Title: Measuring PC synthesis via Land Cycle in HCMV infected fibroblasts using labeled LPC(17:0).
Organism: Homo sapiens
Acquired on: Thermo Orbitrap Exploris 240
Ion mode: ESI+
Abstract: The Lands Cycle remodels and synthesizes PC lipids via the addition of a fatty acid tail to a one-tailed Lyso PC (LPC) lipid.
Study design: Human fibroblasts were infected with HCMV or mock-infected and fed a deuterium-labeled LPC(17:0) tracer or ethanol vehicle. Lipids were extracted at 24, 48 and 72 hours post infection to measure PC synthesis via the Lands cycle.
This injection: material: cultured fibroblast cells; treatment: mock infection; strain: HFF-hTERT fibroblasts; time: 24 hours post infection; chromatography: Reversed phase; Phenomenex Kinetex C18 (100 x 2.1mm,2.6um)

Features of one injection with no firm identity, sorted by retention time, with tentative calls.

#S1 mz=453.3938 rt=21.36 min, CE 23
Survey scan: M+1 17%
strong (>30%): 453.3934 [C28H53O4+ precursor]
medium (5-30%): 81.0698 [C6H9+] 155.1428 [C10H19O+]
weak (<5%): 52.0779 57.0698 [C4H9+] 80.0419 95.0855 [C7H11+] 127.1120 [C8H15O+] 244.2595 406.4290
Assignment: Tentative composition C28H53O4+.

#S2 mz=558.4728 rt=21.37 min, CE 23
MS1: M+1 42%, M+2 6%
strong (>30%): 133.0860 369.3005 [C22H41O4+] 397.3315 [C24H45O4+]
medium (5-30%): 138.9583 229.1262 256.1550 [C13H22NO4+] 541.3932
Assignment: Tentative composition C32H64NO6+.

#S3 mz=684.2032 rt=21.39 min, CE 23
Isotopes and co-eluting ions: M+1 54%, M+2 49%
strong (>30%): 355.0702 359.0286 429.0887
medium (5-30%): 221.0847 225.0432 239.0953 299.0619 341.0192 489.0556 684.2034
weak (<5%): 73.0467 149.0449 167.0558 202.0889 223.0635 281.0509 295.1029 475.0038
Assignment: Reads as siloxane background ion. (p = 0.95)

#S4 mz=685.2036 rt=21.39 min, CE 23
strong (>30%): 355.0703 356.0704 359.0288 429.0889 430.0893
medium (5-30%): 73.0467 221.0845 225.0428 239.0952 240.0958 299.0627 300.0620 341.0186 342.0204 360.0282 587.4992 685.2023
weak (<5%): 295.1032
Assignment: Reads as siloxane background ion. (p = 0.95)

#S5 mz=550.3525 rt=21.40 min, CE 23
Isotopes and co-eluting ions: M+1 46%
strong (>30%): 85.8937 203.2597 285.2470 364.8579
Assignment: Tentative composition C34H48NO5+. This ion alone may not settle the call.

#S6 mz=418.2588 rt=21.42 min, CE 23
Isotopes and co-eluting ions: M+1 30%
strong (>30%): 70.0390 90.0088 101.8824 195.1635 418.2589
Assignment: Tentative composition C24H36NO5+. This ion alone may not settle the call.

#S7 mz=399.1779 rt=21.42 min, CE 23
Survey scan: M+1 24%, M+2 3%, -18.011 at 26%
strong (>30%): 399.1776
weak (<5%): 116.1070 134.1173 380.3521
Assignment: Tentative composition C21H28NaO6+. This ion alone may not settle the call.

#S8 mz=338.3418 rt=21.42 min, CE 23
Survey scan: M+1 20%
strong (>30%): 338.3418 [C22H44NO+ precursor]
medium (5-30%): 303.3043 [C22H39+ (loss of H2O + NH3)] 321.3150 [C22H41O+ (loss of NH3)]
weak (<5%): 57.0840 57.8894 69.0093 97.1012 [C7H13+] 111.1168 [C8H15+] 114.0913 [C6H12NO+] 128.1069 [C7H14NO+] 156.1381 [C9H18NO+] 165.1646 [C12H21+] 226.2162 [C14H28NO+] 256.2637 [C16H34NO+ (loss of C6H10)] 263.2741 [C19H35+ (loss of C3H9NO)] 304.8774
Assignment: Tentatively the lipid FA 22:1 amide (C22H43NO, [M+H]+). (p = 0.67)
